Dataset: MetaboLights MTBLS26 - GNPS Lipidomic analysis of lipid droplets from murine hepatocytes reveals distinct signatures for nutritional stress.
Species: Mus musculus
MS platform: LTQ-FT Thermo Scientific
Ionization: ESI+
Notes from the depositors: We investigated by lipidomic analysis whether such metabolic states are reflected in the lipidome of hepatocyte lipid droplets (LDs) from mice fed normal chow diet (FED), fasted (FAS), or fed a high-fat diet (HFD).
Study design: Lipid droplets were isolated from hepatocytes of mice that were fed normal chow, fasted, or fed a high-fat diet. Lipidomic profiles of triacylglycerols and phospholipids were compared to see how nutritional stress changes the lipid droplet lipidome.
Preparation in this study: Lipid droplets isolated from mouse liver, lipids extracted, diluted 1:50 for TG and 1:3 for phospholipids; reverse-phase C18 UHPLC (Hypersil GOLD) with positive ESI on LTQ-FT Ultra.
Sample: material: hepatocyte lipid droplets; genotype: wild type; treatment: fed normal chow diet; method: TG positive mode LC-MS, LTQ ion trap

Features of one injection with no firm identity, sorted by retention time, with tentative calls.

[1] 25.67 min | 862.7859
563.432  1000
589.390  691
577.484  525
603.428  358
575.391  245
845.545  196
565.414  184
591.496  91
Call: Tentative composition C54H104NO6+. A better scan would help confirm this. Some main peaks are unassigned, so the spectrum may be mixed.

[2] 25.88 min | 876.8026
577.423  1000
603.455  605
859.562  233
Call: Tentative composition C55H106NO6+. A better scan would help confirm this. Some main peaks are unassigned, so the spectrum may be mixed.

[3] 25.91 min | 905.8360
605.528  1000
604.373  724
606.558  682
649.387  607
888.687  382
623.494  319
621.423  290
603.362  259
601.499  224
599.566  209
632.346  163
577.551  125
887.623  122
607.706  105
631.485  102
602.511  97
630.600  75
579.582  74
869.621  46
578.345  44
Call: Tentative composition C57H110NO6+. What was isolated is the M+1 isotope of that ion.

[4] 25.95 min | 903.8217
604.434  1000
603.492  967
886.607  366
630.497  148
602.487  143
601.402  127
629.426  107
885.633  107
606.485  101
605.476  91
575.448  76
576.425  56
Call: Tentative composition C57H108NO6+. What was isolated is the M+1 isotope of that ion.

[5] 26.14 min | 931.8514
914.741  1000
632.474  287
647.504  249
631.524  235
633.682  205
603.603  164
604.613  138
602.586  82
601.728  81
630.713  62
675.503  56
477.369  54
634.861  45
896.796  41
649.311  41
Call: Tentative composition C59H112NO6+. What was isolated is the M+1 isotope of that ion.

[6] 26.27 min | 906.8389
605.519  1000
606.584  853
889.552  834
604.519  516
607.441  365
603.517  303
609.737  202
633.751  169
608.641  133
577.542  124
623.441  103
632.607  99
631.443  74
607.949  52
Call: Tentative composition C57H112NO6+. A better scan would help confirm this. Some main peaks are unassigned, so the spectrum may be mixed.

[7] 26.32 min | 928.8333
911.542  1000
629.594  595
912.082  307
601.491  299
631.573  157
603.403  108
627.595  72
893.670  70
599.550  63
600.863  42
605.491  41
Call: Tentative composition C59H110NO6+. Some main peaks are unassigned, so the spectrum may be mixed.

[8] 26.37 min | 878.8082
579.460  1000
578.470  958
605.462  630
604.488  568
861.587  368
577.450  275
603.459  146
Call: Tentative composition C55H108NO6+. A better scan would help confirm this. Some main peaks are unassigned, so the spectrum may be mixed.

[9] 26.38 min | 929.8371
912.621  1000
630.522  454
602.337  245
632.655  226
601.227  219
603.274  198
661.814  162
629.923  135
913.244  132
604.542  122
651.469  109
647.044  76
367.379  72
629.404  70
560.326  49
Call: Tentative composition C59H110NO6+. What was isolated is the M+1 isotope of that ion.

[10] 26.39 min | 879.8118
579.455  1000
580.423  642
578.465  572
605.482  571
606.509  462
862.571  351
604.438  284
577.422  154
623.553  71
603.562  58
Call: Tentative composition C55H108NO6+. What was isolated is the M+1 isotope of that ion.

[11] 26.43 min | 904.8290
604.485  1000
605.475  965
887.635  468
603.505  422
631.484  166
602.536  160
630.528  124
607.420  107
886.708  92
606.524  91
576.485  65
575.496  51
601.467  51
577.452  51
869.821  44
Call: Tentative composition C57H110NO6+. A better scan would help confirm this. Some main peaks are unassigned, so the spectrum may be mixed.

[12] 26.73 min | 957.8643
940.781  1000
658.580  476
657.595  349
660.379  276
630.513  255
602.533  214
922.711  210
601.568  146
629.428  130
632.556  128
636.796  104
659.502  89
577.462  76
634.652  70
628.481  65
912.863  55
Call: Tentative composition C61H114NO6+. What was isolated is the M+1 isotope of that ion.

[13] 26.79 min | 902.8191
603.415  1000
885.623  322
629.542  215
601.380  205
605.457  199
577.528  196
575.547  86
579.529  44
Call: Tentative composition C57H108NO6+. Some main peaks are unassigned, so the spectrum may be mixed.

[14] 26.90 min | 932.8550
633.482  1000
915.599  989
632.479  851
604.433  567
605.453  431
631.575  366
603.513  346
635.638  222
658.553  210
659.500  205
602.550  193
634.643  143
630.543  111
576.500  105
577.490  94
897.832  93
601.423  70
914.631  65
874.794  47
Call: Tentative composition C59H114NO6+. A better scan would help confirm this. Some main peaks are unassigned, so the spectrum may be mixed.

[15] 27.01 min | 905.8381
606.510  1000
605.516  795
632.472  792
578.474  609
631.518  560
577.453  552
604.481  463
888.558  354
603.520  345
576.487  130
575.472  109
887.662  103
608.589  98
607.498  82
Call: Tentative composition C57H110NO6+. What was isolated is the M+1 isotope of that ion.

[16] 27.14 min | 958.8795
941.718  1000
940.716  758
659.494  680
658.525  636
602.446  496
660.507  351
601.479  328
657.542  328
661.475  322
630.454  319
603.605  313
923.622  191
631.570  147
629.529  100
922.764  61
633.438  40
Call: Tentative composition C61H116NO6+. Some main peaks are unassigned, so the spectrum may be mixed.

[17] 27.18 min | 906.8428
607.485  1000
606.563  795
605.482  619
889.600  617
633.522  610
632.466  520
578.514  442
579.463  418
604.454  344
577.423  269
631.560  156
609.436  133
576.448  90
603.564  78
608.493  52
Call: Tentative composition C57H112NO6+. A better scan would help confirm this. Some main peaks are unassigned, so the spectrum may be mixed.

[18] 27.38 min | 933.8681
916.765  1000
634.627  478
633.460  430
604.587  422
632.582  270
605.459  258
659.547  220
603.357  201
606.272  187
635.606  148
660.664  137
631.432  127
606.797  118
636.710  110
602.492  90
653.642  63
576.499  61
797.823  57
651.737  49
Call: Tentative composition C59H114NO6+. What was isolated is the M+1 isotope of that ion.

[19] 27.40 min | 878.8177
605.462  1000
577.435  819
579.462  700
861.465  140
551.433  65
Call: Tentative composition C55H108NO6+. Some main peaks are unassigned, so the spectrum may be mixed.

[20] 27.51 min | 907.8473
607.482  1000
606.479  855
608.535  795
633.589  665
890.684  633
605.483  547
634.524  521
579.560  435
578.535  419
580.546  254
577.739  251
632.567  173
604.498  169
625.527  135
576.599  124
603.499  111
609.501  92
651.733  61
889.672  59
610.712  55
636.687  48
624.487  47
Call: Tentative composition C57H112NO6+. What was isolated is the M+1 isotope of that ion.

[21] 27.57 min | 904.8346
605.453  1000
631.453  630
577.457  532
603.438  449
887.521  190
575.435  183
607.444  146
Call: Tentative composition C57H110NO6+. A better scan would help confirm this. Some main peaks are unassigned, so the spectrum may be mixed.

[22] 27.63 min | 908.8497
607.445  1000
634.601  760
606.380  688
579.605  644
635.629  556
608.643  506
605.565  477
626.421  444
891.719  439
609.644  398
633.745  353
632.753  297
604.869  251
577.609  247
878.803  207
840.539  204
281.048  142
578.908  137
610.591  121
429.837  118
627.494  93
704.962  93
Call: Tentative composition C57H112NO6+. What was isolated is the M+2 isotope of that ion.
